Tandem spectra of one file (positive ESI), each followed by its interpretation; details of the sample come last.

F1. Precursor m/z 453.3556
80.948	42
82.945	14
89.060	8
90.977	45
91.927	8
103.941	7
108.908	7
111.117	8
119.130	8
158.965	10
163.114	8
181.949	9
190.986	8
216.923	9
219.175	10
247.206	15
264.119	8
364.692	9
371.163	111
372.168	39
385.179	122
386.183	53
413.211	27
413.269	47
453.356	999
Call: Fragments with one fitting formula: 119.130 C4H15N4+, 111.117 C8H15+, 89.060 C4H9O2+. tR 731 s.

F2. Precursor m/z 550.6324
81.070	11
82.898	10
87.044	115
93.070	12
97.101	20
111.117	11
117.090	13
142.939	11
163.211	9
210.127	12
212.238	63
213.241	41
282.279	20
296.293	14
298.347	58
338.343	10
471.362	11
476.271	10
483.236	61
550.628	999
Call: Fragments with one fitting formula: 111.117 C8H15+, 97.101 C7H13+, 93.070 C7H9+, 87.044 C4H7O2+, 81.070 C6H9+. tR 732 s.

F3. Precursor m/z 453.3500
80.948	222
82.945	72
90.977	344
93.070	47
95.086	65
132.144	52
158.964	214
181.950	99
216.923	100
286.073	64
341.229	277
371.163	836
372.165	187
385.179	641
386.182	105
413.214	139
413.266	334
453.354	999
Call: Fragments with one fitting formula: 95.086 C7H11+, 93.070 C7H9+. tR 738 s.

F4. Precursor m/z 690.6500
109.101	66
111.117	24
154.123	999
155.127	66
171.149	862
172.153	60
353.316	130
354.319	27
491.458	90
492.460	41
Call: Tentative formulas, best first: C43H84N3O3+, score 0.59. Top candidate: [M+H]+ of C43H83N3O3. Assuming C43H84N3O3+: main product ions: 491.458 C31H59N2O2+, 353.316 C21H41N2O2+, 171.149 C9H19N2O+, 154.123 C9H16NO+, 109.101 C8H13+. tR 741 s.

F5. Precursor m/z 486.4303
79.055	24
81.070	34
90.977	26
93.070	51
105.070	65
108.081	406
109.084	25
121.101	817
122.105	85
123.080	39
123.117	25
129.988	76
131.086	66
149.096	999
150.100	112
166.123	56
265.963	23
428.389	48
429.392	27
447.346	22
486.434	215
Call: Tentative formulas, best first: C32H56NO2+, score 0.71. Top candidate: [M+H]+ of C32H55NO2. Assuming C32H56NO2+: assigned ions: 428.389 C29H50NO+, 166.123 C10H16NO+, 149.096 C10H13O+, 131.086 C10H11+, 121.101 C9H13+, 108.081 C7H10N+, 105.070 C8H9+, 93.070 C7H9+. tR 742 s.

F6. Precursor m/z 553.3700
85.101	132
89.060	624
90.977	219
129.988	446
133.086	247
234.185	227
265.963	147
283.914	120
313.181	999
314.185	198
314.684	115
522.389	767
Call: Fragments with one fitting formula: 133.086 C6H13O3+, 89.060 C4H9O2+, 85.101 C6H13+. tR 744 s.

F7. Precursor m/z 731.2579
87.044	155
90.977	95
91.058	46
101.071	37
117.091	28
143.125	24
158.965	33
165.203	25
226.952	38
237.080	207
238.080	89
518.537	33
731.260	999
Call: Fragments with one fitting formula: 117.091 C6H13O2+, 101.071 C4H9N2O+, 87.044 C4H7O2+. tR 745 s.

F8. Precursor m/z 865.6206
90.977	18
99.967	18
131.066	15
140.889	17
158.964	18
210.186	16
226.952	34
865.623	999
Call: Ion formula C44H90NaO14+; adduct and structure open. This ion alone may not settle the call. tR 749 s.

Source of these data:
Source given for the study: environmental samples
Acquired on: Q Exactive
Preparation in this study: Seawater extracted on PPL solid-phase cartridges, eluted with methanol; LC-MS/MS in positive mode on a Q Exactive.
Material: seawater dissolved organic matter
Extract: PPL solid-phase extraction
Method: positive mode
Study: Marine DOM Hawaii K-Bay Survey
